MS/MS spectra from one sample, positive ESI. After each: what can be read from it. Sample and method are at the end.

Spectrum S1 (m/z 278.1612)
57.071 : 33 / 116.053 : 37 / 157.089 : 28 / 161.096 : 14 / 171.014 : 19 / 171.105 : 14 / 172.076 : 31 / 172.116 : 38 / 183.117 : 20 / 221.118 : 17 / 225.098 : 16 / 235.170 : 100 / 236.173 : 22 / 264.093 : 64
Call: Low-mass fragments fit 57.071 C4H9+. Elutes at 31.3 min.

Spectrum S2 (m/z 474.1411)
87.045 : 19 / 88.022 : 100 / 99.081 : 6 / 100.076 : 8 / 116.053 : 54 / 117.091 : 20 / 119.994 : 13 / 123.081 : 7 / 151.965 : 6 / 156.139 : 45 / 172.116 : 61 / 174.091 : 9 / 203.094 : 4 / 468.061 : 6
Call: Low-mass fragments fit 123.081 C8H11O+, 117.091 C6H13O2+, 100.076 C5H10NO+, 99.081 C6H11O+, 87.045 C4H7O2+. Tentative formulas, best first: C24H28NO5S2+ 0.09. Elutes at 31.3 min.

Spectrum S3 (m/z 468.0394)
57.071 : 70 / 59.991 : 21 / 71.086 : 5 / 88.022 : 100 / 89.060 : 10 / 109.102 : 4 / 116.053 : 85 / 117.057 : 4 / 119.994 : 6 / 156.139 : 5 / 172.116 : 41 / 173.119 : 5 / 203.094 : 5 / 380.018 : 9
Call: Low-mass fragments fit 89.060 C4H9O2+, 57.071 C4H9+. Tentative formulas, best first: C14H20N3O9P2S+ 0.36. Elutes at 31.3 min.

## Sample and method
Source given for the study: environmental samples
Material: fracking fluid
Method: amino acid targeted analysis
Title: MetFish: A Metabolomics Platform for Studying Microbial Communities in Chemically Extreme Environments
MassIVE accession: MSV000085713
